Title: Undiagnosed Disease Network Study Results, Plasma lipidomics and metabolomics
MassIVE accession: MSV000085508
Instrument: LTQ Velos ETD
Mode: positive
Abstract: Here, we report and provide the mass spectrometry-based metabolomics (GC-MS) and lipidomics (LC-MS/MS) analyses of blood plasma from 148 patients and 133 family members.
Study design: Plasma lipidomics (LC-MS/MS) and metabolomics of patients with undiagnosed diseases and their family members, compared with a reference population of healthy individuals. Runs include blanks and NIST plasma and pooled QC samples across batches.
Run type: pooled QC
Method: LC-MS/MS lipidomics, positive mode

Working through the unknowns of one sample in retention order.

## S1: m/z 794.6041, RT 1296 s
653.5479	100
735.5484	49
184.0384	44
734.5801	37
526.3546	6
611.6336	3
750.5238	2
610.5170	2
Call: Ion C46H85NO7P+, likely [M+H]+ of C46H84NO7P; structure open. Likely class: Glycerophospholipids. (p = 0.82).
Assigned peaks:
  m/z 184.0384 C11H6NO2+

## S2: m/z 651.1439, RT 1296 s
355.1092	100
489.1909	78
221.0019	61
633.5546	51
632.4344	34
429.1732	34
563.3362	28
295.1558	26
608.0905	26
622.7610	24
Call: Likely siloxane background ion. A better scan would help confirm this. (p = 0.93)

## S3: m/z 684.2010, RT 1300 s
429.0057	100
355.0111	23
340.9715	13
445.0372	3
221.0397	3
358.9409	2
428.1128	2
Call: Likely siloxane background ion. A better scan would help confirm this. (p = 0.93)

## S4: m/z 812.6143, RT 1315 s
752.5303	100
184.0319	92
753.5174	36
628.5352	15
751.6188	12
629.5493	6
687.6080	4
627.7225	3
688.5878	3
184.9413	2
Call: Tentative composition C46H87NO8P+. A better scan would help confirm this.

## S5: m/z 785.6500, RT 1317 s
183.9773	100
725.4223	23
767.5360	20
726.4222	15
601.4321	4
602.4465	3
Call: Tentative composition C45H90N2O6P+. Some main peaks are unassigned, so the spectrum may be mixed.

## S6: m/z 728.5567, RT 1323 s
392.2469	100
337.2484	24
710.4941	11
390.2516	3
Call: Tentative composition C41H79NO7P+. Likely class: Glycerophospholipids. A better scan would help confirm this. (p = 0.81).
Assigned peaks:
  m/z 392.2469 C23H37O3P+•

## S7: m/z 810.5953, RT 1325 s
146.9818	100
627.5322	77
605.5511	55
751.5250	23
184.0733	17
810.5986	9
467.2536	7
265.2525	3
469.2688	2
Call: The ion is C44H86NNaO8P+. A better scan would help confirm this. (p = 0.91).
Assigned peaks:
  m/z 146.9818 C2H5NaO4P+
  m/z 467.2536 C23H41NaO6P+
  m/z 605.5511 C39H73O4+
  m/z 751.5250 C41H77NaO8P+ (loss of C3H9N)
  m/z 810.5986 C44H86NNaO8P+ precursor

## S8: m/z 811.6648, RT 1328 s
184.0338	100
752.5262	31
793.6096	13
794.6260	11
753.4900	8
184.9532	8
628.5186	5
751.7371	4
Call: Tentative composition C47H92N2O6P+. A better scan would help confirm this. Some main peaks are unassigned, so the spectrum may be mixed.

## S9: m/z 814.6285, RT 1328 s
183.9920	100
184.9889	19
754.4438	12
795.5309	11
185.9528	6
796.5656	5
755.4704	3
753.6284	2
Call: The ion is C46H89NO8P+. Likely class: Glycerophospholipids. A better scan would help confirm this. (p = 0.92).
Assigned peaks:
  m/z 183.9920 C7H5O4P+•

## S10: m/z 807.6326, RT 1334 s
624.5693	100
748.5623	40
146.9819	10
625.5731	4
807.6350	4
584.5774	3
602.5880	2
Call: Tentatively the lipid SM 40:2;O2 (C45H89N2O6P, [M+Na]+). (p = 0.51).
Assigned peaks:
  m/z 146.9819 C2H5NaO4P+
  m/z 748.5623 C42H80NNaO6P+ (loss of C3H9N)
  m/z 807.6350 C45H89N2NaO6P+ precursor

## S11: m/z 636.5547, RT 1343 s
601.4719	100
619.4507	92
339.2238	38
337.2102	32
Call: The ion is C39H74NO5+. A better scan would help confirm this. Some main peaks are unassigned, so the spectrum may be mixed.

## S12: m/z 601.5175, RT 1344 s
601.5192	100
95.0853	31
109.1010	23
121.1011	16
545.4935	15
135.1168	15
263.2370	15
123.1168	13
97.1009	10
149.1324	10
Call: Tentative composition C39H69O4+. (p = 0.85).
Assigned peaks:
  m/z 95.0853 C7H11+
  m/z 97.1009 C7H13+
  m/z 109.1010 C8H13+
  m/z 121.1011 C9H13+
  m/z 123.1168 C9H15+
  m/z 135.1168 C10H15+
  m/z 149.1324 C11H17+
  m/z 263.2370 C18H31O+
  m/z 545.4935 C36H65O3+ (loss of C3H4O)
  m/z 601.5192 C39H69O4+ precursor

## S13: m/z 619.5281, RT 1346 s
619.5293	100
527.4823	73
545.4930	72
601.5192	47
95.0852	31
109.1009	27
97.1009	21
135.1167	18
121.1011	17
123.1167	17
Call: Ion C39H71O5+, likely [M+H]+ of C39H70O5; structure open. (p = 0.85).
Assigned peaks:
  m/z 95.0852 C7H11+
  m/z 97.1009 C7H13+
  m/z 109.1009 C8H13+
  m/z 121.1011 C9H13+
  m/z 123.1167 C9H15+
  m/z 135.1167 C10H15+
  m/z 527.4823 C36H63O2+ (loss of C3H8O3)
  m/z 545.4930 C36H65O3+ (loss of C3H6O2)
  m/z 601.5192 C39H69O4+ (loss of H2O)
  m/z 619.5293 C39H71O5+ precursor

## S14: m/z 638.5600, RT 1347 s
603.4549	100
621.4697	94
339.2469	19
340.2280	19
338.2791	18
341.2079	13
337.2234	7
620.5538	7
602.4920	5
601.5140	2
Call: Likely inorganic or metal-containing ion. A better scan would help confirm this. (p = 0.78)

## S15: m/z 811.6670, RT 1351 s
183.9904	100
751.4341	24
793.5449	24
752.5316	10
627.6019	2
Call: The ion is C47H92N2O6P+. A better scan would help confirm this.
